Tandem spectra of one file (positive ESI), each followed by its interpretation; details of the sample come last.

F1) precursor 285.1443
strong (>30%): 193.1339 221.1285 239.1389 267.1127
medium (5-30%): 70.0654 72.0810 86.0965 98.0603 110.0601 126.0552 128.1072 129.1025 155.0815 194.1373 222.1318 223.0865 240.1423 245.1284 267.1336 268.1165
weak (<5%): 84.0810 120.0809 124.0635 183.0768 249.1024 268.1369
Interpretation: Ion C13H21N2O5+, likely [M+H]+ of C13H20N2O5; structure open. (p = 0.97). It comes off at 2.6 min.
Peak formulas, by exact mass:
- 267.1336: C13H19N2O4+
- 239.1389: C12H19N2O3+
- 221.1285: C12H17N2O2+
- 193.1339: C11H17N2O+
- 183.0768: C8H11N2O3+
- 155.0815: C7H11N2O2+
- 129.1025: C6H13N2O+
- 128.1072: C7H14NO+
- 126.0552: C6H8NO2+
- 120.0809: C8H10N+
- 110.0601: C6H8NO+
- 98.0603: C5H8NO+
- 86.0965: C5H12N+
- 84.0810: C5H10N+
- 72.0810: C4H10N+
- 70.0654: C4H8N+

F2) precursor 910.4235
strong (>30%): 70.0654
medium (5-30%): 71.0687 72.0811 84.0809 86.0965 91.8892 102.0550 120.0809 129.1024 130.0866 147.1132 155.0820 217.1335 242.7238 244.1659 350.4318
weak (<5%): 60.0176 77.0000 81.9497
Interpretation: By mass alone: 155.0820 C7H11N2O2+, 147.1132 C6H15N2O2+, 130.0866 C6H12NO2+, 129.1024 C6H13N2O+, 120.0809 C8H10N+, 102.0550 C4H8NO2+, 86.0965 C5H12N+, 84.0809 C5H10N+, 72.0811 C4H10N+, 70.0654 C4H8N+. Often a marker: 86.0965 (leucine or isoleucine immonium), 84.0809 (lysine or pipecolate immonium), 70.0654 (proline immonium); isomers are possible. It comes off at 2.7 min.

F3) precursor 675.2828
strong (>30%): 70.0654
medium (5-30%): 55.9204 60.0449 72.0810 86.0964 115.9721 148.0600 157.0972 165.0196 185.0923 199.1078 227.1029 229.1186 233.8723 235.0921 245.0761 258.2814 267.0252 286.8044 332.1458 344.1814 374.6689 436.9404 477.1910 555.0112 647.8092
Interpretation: By mass alone: 157.0972 C7H13N2O2+, 86.0964 C5H12N+, 72.0810 C4H10N+, 70.0654 C4H8N+, 60.0449 C2H6NO+. Often a marker: 70.0654 (proline immonium); isomers are possible. It comes off at 1.9 min.

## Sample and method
Source: Lactobacillus gasseri
Mass spectrometer: Q Exactive
Preparation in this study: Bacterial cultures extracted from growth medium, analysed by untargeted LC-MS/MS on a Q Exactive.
Treatment: no bile acids (control)
Time: 0 h
Material: bacterial culture
Strain: G000014425 | Lactobacillus gasseri MV-22
Study: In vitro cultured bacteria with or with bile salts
Tags: Bile acids, Mono-culture
